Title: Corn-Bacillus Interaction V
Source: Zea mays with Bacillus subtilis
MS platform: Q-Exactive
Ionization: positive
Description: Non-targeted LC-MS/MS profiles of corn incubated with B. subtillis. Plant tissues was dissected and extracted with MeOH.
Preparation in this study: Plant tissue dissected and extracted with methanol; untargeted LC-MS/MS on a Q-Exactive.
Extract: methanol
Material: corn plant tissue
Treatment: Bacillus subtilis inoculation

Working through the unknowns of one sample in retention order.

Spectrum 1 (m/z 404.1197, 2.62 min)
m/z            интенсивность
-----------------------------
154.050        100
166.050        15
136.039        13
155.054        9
Likely formula C16H21NO11 ([M+H]+, ion C16H22NO11+). This ion alone may not settle the call. (p = 0.77).
Peaks:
  m/z 136.039 C7H6NO2+
  m/z 154.050 C7H8NO3+
  m/z 166.050 C8H8NO3+

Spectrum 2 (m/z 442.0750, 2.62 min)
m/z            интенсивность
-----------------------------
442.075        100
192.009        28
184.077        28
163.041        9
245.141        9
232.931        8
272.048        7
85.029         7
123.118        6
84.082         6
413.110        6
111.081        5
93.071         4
Low-mass fragments fit 123.118 C9H15+, 93.071 C7H9+, 85.029 C4H5O2+, 84.082 C5H10N+. Often a marker: 84.082 (lysine or pipecolate immonium); isomers are possible. Formula candidates: C17H20N3O7S2+, score 0.13. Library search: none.

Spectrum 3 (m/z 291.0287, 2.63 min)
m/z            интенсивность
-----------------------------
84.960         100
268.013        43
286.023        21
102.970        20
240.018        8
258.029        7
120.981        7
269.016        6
Likely calcium adduct ion: CaC11H11N2O5+. (p = 0.65)

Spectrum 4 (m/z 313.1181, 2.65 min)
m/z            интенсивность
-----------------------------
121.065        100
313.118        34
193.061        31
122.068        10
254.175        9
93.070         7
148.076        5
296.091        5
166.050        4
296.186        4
Likely formula C17H16N2O4 ([M+H]+, ion C17H17N2O4+). This scan alone may not settle the call. (p = 0.80).
Peaks:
  m/z 93.070 C7H9+
  m/z 121.065 C8H9O+
  m/z 148.076 C9H10NO+
  m/z 166.050 C8H8NO3+
  m/z 193.061 C9H9N2O3+
  m/z 296.091 C17H14NO4+ (NH3 lost)
  m/z 313.118 C17H17N2O4+ (precursor)
Possible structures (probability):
  O=C1COc2cc(C(=O)NC3CCCc4occc43)ccc2N1 as [M+H]+: 9%
  Miraxanthin-III, O=C(O)C1=CC(=CC=NCCc2ccc(O)cc2)CC(C(=O)O)N1 as [M+H-H2O]+: 4%
  O=C(C=Cc1ccc([N+](=O)[O-])cc1)NCCc1ccc(O)cc1 as [M+H]+: 3%
  not listed: 84%

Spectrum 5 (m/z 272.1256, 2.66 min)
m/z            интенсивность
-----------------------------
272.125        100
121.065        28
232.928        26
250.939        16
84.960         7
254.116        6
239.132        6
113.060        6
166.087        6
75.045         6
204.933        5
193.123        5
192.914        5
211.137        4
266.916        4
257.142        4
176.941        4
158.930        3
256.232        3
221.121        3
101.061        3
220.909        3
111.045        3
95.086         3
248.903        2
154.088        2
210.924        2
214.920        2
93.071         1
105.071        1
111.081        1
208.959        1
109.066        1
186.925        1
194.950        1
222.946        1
Likely formula C14H19NO3 ([M+Na]+, ion C14H19NNaO3+).

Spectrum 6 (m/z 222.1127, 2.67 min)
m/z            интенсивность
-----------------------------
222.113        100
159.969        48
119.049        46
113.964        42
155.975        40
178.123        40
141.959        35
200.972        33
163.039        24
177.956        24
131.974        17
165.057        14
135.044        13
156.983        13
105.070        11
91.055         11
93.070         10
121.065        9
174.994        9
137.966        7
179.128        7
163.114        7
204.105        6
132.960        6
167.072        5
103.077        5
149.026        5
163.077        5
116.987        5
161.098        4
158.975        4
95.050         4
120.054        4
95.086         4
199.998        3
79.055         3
The ion is C12H16NO3+. This scan alone may not settle the call.

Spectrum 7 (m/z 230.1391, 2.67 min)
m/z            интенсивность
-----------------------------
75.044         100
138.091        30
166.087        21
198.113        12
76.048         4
Likely formula C11H19NO4 ([M+H]+, ion C11H20NO4+). (p = 0.76).
Peaks:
  m/z 75.044 C3H7O2+
  m/z 138.091 C8H12NO+ (C3H8O3 lost)
  m/z 166.087 C9H12NO2+ (C2H8O2 lost)
  m/z 198.113 C10H16NO3+ (CH4O lost)

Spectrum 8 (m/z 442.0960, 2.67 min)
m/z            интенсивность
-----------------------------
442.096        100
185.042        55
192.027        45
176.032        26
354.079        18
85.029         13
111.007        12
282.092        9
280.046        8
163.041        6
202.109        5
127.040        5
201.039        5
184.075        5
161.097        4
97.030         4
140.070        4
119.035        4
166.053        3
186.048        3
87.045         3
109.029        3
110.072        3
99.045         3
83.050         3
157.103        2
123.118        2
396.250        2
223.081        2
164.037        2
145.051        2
Tentative composition C16H21NNaO12+. (p = 0.59).
Peaks:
  m/z 83.050 C5H7O+
  m/z 85.029 C4H5O2+
  m/z 87.045 C4H7O2+
  m/z 97.030 C5H5O2+
  m/z 99.045 C5H7O2+
  m/z 109.029 C6H5O2+
  m/z 119.035 C4H7O4+
  m/z 123.118 C9H15+
  m/z 140.070 C7H10NO2+
  m/z 145.051 C6H9O4+
  m/z 176.032 C7H7NNaO3+
  m/z 184.075 C12H10NO+
  m/z 185.042 C6H10NaO5+
  m/z 192.027 C7H7NNaO4+
  m/z 201.039 C8H9O6+
  m/z 223.081 C8H15O7+
  m/z 280.046 C12H10NO7+
  m/z 354.079 C13H17NNaO9+ (C3H4O3 lost)
  m/z 442.096 C16H21NNaO12+ (precursor)

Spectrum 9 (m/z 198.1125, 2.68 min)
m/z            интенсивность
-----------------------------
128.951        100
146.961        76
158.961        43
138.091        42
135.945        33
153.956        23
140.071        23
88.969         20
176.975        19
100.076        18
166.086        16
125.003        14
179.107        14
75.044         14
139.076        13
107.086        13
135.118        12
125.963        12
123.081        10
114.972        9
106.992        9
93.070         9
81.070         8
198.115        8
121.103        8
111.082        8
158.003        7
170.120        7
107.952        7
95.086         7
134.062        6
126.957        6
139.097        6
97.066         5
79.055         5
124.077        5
Tentative composition C10H16NO3+. Possibly formed in the source. Some main peaks are unassigned, so the spectrum may be mixed.

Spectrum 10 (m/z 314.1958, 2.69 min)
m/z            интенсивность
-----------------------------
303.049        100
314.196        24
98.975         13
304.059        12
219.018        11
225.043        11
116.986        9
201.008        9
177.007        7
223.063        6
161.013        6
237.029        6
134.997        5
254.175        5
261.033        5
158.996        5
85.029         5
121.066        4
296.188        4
Tentative composition C16H28NO5+. This scan alone may not settle the call. Some main peaks are unassigned, so the spectrum may be mixed.

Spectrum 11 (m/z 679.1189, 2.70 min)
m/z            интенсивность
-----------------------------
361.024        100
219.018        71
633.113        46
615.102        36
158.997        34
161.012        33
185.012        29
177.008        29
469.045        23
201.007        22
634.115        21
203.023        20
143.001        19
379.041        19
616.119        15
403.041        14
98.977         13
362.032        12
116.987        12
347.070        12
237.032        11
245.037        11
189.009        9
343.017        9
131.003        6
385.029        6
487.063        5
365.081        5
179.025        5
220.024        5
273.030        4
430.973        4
Mass differences fit CH2O2 to 633.113, CH2O2 + H2O to 615.102. No formula scored well. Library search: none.

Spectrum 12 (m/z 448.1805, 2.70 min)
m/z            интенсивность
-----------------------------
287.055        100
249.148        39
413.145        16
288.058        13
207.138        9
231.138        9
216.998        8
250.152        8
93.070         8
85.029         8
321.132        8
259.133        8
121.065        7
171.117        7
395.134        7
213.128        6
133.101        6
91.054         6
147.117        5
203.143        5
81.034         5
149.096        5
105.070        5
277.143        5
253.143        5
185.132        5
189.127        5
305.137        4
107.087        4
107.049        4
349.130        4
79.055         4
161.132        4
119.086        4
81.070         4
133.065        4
Mass differences fit H2O + NH3 to 413.145. Low-mass fragments fit 171.117 C13H15+, 147.117 C11H15+, 133.101 C10H13+, 93.070 C7H9+, 91.054 C7H7+, 85.029 C4H5O2+. No formula scored well. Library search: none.

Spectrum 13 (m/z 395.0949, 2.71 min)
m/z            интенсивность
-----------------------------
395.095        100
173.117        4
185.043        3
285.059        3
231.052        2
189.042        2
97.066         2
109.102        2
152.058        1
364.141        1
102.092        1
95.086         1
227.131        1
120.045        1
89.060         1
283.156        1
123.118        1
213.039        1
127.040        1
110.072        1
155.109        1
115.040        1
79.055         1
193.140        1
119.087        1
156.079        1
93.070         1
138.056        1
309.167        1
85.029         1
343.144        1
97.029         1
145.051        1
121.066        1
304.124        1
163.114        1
Tentative composition C16H20NaO10+. This scan alone may not settle the call. (p = 0.79).
Peaks:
  m/z 79.055 C6H7+
  m/z 85.029 C4H5O2+
  m/z 89.060 C4H9O2+
  m/z 93.070 C7H9+
  m/z 95.086 C7H11+
  m/z 97.029 C5H5O2+
  m/z 97.066 C6H9O+
  m/z 109.102 C8H13+
  m/z 115.040 C5H7O3+
  m/z 121.066 C8H9O+
  m/z 127.040 C6H7O3+
  m/z 173.117 C9H17O3+
  m/z 185.043 C6H10NaO5+
  m/z 213.039 C9H9O6+
  m/z 285.059 C10H14NaO8+
  m/z 395.095 C16H20NaO10+ (precursor)

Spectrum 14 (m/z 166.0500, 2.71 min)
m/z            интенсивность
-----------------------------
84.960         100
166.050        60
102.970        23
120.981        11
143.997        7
Likely calcium adduct ion: CaC2H12N3O3+. (p = 0.59)

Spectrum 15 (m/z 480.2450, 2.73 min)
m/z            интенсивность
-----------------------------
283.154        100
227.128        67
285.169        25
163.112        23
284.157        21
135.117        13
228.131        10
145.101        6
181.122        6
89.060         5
Tentative composition C21H38NO11+. (p = 0.51).
Peaks:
  m/z 89.060 C4H9O2+
  m/z 135.117 C10H15+
  m/z 145.101 C11H13+
  m/z 163.112 C11H15O+
  m/z 181.122 C11H17O2+
  m/z 227.128 C12H19O4+
  m/z 283.154 C15H23O5+
  m/z 285.169 C15H25O5+

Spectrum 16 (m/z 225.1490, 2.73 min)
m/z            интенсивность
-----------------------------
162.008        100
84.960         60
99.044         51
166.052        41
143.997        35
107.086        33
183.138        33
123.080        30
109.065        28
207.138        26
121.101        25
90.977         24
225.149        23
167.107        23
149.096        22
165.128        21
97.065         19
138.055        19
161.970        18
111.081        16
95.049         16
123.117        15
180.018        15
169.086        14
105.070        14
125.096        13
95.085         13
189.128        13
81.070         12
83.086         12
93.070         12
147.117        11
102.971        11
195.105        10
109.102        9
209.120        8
Likely formula C13H20O3 ([M+H]+, ion C13H21O3+). (p = 0.91).
Peaks:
  m/z 81.070 C6H9+
  m/z 83.086 C6H11+
  m/z 93.070 C7H9+
  m/z 95.049 C6H7O+
  m/z 95.085 C7H11+
  m/z 97.065 C6H9O+
  m/z 99.044 C5H7O2+
  m/z 105.070 C8H9+
  m/z 107.086 C8H11+
  m/z 109.065 C7H9O+
  m/z 111.081 C7H11O+
  m/z 123.080 C8H11O+
  m/z 123.117 C9H15+
  m/z 125.096 C8H13O+
  m/z 147.117 C11H15+ (C2H6O3 lost)
  m/z 149.096 C10H13O+ (C3H8O2 lost)
  m/z 165.128 C11H17O+ (C2H4O2 lost)
  m/z 167.107 C10H15O2+ (C3H6O lost)
  m/z 169.086 C9H13O3+ (C4H8 lost)
  m/z 183.138 C11H19O2+ (C2H2O lost)
  m/z 189.128 C13H17O+ (2 H2O lost)
  m/z 207.138 C13H19O2+ (H2O lost)
  m/z 225.149 C13H21O3+ (precursor)
